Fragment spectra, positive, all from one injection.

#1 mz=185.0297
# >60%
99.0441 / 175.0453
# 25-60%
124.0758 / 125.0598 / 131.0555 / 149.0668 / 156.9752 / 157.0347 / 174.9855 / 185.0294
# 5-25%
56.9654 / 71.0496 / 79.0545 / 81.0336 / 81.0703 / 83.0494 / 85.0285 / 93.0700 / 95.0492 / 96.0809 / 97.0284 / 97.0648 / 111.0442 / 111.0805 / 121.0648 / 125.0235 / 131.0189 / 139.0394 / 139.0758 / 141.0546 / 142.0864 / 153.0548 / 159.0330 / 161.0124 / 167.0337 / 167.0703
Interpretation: Precursor loses CO to 157.0347. It comes off at 26 s.

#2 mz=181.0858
# >60%
135.0804 [C9H11O+ (loss of CH2O2)] / 138.0662
# 25-60%
95.0493 [C6H7O+ (loss of C4H6O2)] / 99.0442 [C5H7O2+ (loss of C5H6O)] / 121.0648 [C8H9O+ (loss of C2H4O2)] / 137.0823 / 163.0755 [C10H11O2+ (loss of H2O)]
# 5-25%
65.0390 [C5H5+] / 67.0295 / 67.0547 [C5H7+] / 71.0495 [C4H7O+] / 79.0545 [C6H7+] / 85.0287 [C4H5O2+ (loss of C6H8O)] / 91.0541 [C7H7+ (loss of C3H6O3)] / 93.0700 [C7H9+ (loss of C3H4O3)] / 97.0648 [C6H9O+ (loss of C4H4O2)] / 107.0492 [C7H7O+ (loss of C3H6O2)] / 107.0855 [C8H11+ (loss of C2H2O3)] / 108.0557 / 109.0648 [C7H9O+ (loss of C3H4O2)] / 110.0712 / 111.0440 [C6H7O2+ (loss of C4H6O)] / 111.0806 [C7H11O+ (loss of C3H2O2)] / 117.0699 [C9H9+ (loss of CH2O2 + H2O)] / 123.0442 [C7H7O2+ (loss of C3H6O)] / 125.0599 [C7H9O2+ (loss of C3H4O)] / 135.0445 [C8H7O2+ (loss of C2H6O)] / 135.0665 / 137.0597 [C8H9O2+ (loss of C2H4O)] / 138.0908 / 139.0754 [C8H11O2+ (loss of C2H2O)] / 149.0599 [C9H9O2+ (loss of CH4O)] / 153.0549 [C8H9O3+ (loss of C2H4)] / 163.0394 / 163.0614 / 171.0652
Interpretation: Likely formula C10H12O3 ([M+H]+, ion C10H13O3+). It comes off at 30 s.
Structure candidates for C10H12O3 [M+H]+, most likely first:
- Coniferyl alcohol, COc1cc(C=CCO)ccc1O 0.05
- none of these 0.95

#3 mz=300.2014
# >60%
89.0600 [C4H9O2+]
# 25-60%
133.0858 [C6H13O3+] / 259.0631 / 282.1396
# 5-25%
75.0732
Interpretation: Tentatively Hexaethylene glycol, OCCOCCOCCOCCOCCOCCO or a related isomer (C12H26O7, [M+NH4]+). It comes off at 96 s.
Structure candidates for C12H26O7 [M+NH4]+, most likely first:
- Hexaethylene glycol, OCCOCCOCCOCCOCCOCCO 0.48
- none of these 0.52

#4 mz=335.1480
# >60%
335.1474 [C18H23O6+ (precursor)]
# 25-60%
317.1387 [C18H21O5+ (loss of H2O)]
# 5-25%
167.0699 [C9H11O3+] / 181.1009 [C14H13+] / 187.0755 [C12H11O2+] / 188.0832 [C12H12O2+•] / 193.0856 [C11H13O3+] / 205.0856 [C12H13O3+] / 207.0798 [C15H11O+] / 220.1096 [C13H16O3+•] / 225.0908 [C15H13O2+] / 285.1116 [C17H17O4+ (loss of CH6O2)]
# <5%
79.0543 [C6H7+] / 95.0492 [C6H7O+] / 99.0438 [C5H7O2+] / 109.0648 [C7H9O+] / 121.1008 [C9H13+] / 123.0807 [C8H11O+] / 135.0806 [C9H11O+] / 159.0808 [C11H11O+] / 173.0599 [C11H9O2+] / 175.0751 [C11H11O2+] / 179.0852 [C14H11+] / 201.0927 / 207.0991 / 207.1383 [C13H19O2+] / 209.0954 [C15H13O+] / 219.1003 / 235.0746 / 239.1067 [C16H15O2+ (loss of C2H8O4)] / 253.0854 [C16H13O3+ (loss of C2H10O3)] / 267.1012 [C17H15O3+ (loss of CH8O3)] / 275.1267 / 299.1279 [C18H19O4+ (loss of 2 H2O)] / 299.1626 / 317.1018
Interpretation: Tentative composition C18H23O6+. This ion alone may not settle the call. It comes off at 155 s.

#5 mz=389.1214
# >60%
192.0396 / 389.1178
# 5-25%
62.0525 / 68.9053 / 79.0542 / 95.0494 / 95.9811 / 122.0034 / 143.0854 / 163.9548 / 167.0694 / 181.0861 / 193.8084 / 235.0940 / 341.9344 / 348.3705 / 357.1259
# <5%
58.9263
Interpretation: Fragments with one fitting formula: 143.0854 C11H11+, 95.0494 C6H7O+, 79.0542 C6H7+. It comes off at 160 s.

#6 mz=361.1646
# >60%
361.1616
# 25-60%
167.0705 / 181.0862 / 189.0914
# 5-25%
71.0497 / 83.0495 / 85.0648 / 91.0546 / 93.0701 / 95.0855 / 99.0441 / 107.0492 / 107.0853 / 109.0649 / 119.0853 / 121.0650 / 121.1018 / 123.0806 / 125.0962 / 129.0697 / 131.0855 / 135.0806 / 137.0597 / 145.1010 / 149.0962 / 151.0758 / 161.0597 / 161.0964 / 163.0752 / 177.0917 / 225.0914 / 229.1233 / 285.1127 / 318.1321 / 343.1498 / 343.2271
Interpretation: The ion at 181.0862 would be the monomer if this is a proton-bound dimer. Precursor loses C5H8O4 to 229.1233. Ranked ion formulas (unconfirmed): C20H25O6+, score 0.81. Assuming C20H25O6+: fragment formulas: 285.1127 C17H17O4+, 229.1233 C15H17O2+, 225.0914 C15H13O2+, 189.0914 C12H13O2+, 181.0862 C10H13O3+, 177.0917 C11H13O2+, 167.0705 C9H11O3+, 163.0752 C10H11O2+, 161.0964 C11H13O+, 161.0597 C10H9O2+, 151.0758 C9H11O2+, 149.0962 C10H13O+, 145.1010 C11H13+, 137.0597 C8H9O2+, 135.0806 C9H11O+, 131.0855 C10H11+, 129.0697 C10H9+, 125.0962 C8H13O+, 123.0806 C8H11O+, 121.1018 C9H13+, 121.0650 C8H9O+, 119.0853 C9H11+, 109.0649 C7H9O+, 107.0853 C8H11+, 107.0492 C7H7O+, 99.0441 C5H7O2+, 95.0855 C7H11+, 93.0701 C7H9+, 91.0546 C7H7+, 85.0648 C5H9O+, 83.0495 C5H7O+, 71.0497 C4H7O+. It comes off at 191 s.

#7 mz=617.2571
# >60%
617.2559 [C30H42NaO12+ (precursor)]
# 5-25%
51.0628 / 55.0548 [C4H7+] / 63.9223 / 79.0546 [C6H7+] / 81.0338 [C5H5O+] / 81.0702 [C6H9+] / 83.0494 [C5H7O+] / 89.0598 [C4H9O2+] / 91.0544 [C7H7+] / 93.0703 [C7H9+] / 95.0494 [C6H7O+] / 95.0857 [C7H11+] / 101.8826 / 105.0706 [C8H9+] / 107.0496 [C7H7O+] / 117.0703 [C9H9+] / 123.0807 [C8H11O+] / 133.1015 [C10H13+] / 137.1120
# <5%
59.9251
Interpretation: Tentative composition C30H42NaO12+. This scan alone may not settle the call. It comes off at 202 s.

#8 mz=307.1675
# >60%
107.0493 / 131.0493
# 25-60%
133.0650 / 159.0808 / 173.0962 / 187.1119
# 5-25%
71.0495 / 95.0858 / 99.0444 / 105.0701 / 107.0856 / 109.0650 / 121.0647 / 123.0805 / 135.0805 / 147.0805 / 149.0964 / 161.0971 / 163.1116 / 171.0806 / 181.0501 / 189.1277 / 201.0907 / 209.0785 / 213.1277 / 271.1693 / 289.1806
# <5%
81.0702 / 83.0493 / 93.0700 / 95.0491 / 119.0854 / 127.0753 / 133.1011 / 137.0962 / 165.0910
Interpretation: Fragments with one fitting formula: 163.1116 C11H15O+, 149.0964 C10H13O+, 135.0805 C9H11O+, 123.0805 C8H11O+, 121.0647 C8H9O+, 109.0650 C7H9O+, 107.0856 C8H11+, 107.0493 C7H7O+, 105.0701 C8H9+, 99.0444 C5H7O2+, 95.0858 C7H11+, 71.0495 C4H7O+. It comes off at 203 s.

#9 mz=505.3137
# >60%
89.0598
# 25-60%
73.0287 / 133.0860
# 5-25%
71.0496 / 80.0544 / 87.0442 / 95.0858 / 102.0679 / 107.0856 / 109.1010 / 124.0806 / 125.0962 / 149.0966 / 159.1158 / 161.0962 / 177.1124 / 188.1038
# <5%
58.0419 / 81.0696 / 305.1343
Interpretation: Fragments with one fitting formula: 149.0966 C10H13O+, 133.0860 C6H13O3+, 125.0962 C8H13O+, 109.1010 C8H13+, 107.0856 C8H11+, 95.0858 C7H11+, 89.0598 C4H9O2+, 87.0442 C4H7O2+, 73.0287 C3H5O2+, 71.0496 C4H7O+. Ranked ion formulas (unconfirmed): C27H46NaO7+, score 0.26. It comes off at 220 s.

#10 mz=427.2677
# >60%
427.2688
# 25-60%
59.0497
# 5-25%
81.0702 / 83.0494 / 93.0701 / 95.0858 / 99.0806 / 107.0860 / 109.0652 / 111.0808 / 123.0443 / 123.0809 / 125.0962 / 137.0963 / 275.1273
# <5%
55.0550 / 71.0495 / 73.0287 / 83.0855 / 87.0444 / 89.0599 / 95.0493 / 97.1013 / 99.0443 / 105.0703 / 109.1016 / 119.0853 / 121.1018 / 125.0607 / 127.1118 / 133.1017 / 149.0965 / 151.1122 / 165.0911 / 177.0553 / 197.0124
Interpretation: Fragments with one fitting formula: 151.1122 C10H15O+, 149.0965 C10H13O+, 137.0963 C9H13O+, 133.1017 C10H13+, 127.1118 C8H15O+, 125.0962 C8H13O+, 123.0809 C8H11O+, 123.0443 C7H7O2+, 121.1018 C9H13+, 119.0853 C9H11+, 111.0808 C7H11O+, 109.1016 C8H13+, 109.0652 C7H9O+, 107.0860 C8H11+, 105.0703 C8H9+, 99.0806 C6H11O+, 99.0443 C5H7O2+, 97.1013 C7H13+, 95.0858 C7H11+, 95.0493 C6H7O+, 93.0701 C7H9+, 89.0599 C4H9O2+, 87.0444 C4H7O2+, 83.0855 C6H11+, 83.0494 C5H7O+, 81.0702 C6H9+, 73.0287 C3H5O2+, 71.0495 C4H7O+, 59.0497 C3H7O+. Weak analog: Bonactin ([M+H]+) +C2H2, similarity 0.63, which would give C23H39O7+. It comes off at 221 s.

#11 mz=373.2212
# >60%
83.0859 [C6H11+]
# 25-60%
55.0548 [C4H7+] / 97.1013 [C7H13+] / 111.0805 [C7H11O+] / 125.0964 [C8H13O+] / 175.0968 [C8H15O4+] / 189.1122 [C9H17O4+] / 373.2243 [C19H33O7+ (precursor)]
# 5-25%
67.0547 [C5H7+] / 69.0702 [C5H9+] / 79.0546 [C6H7+] / 81.0701 [C6H9+] / 83.0494 [C5H7O+] / 93.0702 [C7H9+] / 107.0858 [C8H11+] / 129.0912 [C7H13O2+] / 135.0808 [C9H11O+] / 139.0757 [C8H11O2+] / 143.1068 [C8H15O2+] / 157.0862 [C8H13O3+] / 159.1175 [C12H15+] / 245.1385 [C12H21O5+] / 355.2134
# <5%
69.0339 [C4H5O+] / 85.0651 [C5H9O+] / 95.0489 [C6H7O+] / 95.0858 [C7H11+] / 109.0648 [C7H9O+] / 153.0915 [C9H13O2+] / 171.1015 [C9H15O3+] / 195.1170 [C15H15+] / 213.1129 [C11H17O4+] / 227.1267 / 231.1225 [C11H19O5+]
Interpretation: Tentative composition C19H33O7+. It comes off at 270 s.

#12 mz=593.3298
# >60%
275.1259 [C14H20NaO4+]
# 25-60%
123.0420 [C5H8NaO2+] / 161.0581 [C8H10NaO2+]
# 5-25%
55.0547 [C4H7+] / 59.0500 [C3H7O+] / 67.0549 [C5H7+] / 83.0494 [C5H7O+] / 83.0860 [C6H11+] / 89.0597 [C4H9O2+] / 107.0856 [C8H11+] / 108.0783 / 108.1220 / 109.1011 [C8H13+] / 175.0732 [C9H12NaO2+] / 227.1284 [C12H19O4+] / 377.1931 [C19H30NaO6+] / 394.2988 / 406.8835
Interpretation: Likely formula C30H50O10 ([M+Na]+, ion C30H50NaO10+). This ion alone may not settle the call. It comes off at 299 s.

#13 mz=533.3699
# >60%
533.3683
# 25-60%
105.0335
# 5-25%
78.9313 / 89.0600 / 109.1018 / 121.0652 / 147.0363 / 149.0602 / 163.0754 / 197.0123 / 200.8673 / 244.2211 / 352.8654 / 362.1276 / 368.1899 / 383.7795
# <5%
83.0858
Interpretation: Fragments with one fitting formula: 121.0652 C8H9O+, 89.0600 C4H9O2+, 83.0858 C6H11+. Ranked ion formulas (unconfirmed): C28H53O9+, score 0.09. It comes off at 316 s.

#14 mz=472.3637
# >60%
142.0864 [C7H12NO2+] / 154.0864 [C8H12NO2+]
# 5-25%
81.0702 [C6H9+] / 82.0653 [C5H8N+] / 89.0598 / 93.0703 [C7H9+] / 94.0652 [C6H8N+] / 124.0759 [C7H10NO+] / 136.0759 [C8H10NO+] / 172.0969 [C8H14NO3+] / 436.3426 [C26H46NO4+ (loss of 2 H2O)] / 454.3549
# <5%
71.0859 [C5H11+] / 86.0602 [C4H8NO+] / 108.0809 [C7H10N+] / 424.3429 [C25H46NO4+ (loss of CH4O2)] / 450.7859
Interpretation: A weak lead: Cer 26:2;O5, C26H49NO6, [M+H]+. It comes off at 321 s.

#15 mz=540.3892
# >60%
59.0497 [C3H7O+]
# 25-60%
81.0701 [C6H9+]
# 5-25%
69.0703 [C5H9+] / 83.0494 [C5H7O+] / 85.0650 [C5H9O+] / 93.0701 [C7H9+] / 95.0493 [C6H7O+] / 95.0856 [C7H11+] / 101.0597 [C5H9O2+]
# <5%
55.0549 [C4H7+] / 67.0547 [C5H7+]
Interpretation: Tentative composition C30H54NO7+. This spectrum alone may not be enough to confirm it. It comes off at 389 s.

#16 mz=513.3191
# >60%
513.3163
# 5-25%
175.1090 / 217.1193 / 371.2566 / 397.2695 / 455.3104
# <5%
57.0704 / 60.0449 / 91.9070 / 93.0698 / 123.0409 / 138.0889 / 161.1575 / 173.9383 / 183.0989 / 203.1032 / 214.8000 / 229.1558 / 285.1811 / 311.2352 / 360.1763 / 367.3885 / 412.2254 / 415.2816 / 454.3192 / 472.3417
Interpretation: Tentative composition C29H46NaO6+. It comes off at 393 s.

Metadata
Sample origin: Homo sapiens
MS platform: Q Exactive
Study design: Swab samples from skin, nasal cavity, saliva and stool of a single patient with a Staphylococcus aureus device infection were profiled by untargeted metabolomics during bacteriophage therapy added to antibiotics. The design follows the patient over time to see whether metabolite profiles change during therapy.
Preparation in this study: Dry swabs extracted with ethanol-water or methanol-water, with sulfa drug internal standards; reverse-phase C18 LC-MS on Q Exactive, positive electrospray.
This injection: material: skin swab; time: day 3; method: C18 reverse phase, positive ESI, Q Exactive; clinical group: Staphylococcus aureus device infection; extract: ethanol-water (1:1); treatment: bacteriophage therapy with antibiotics
Study: Bacteriophage
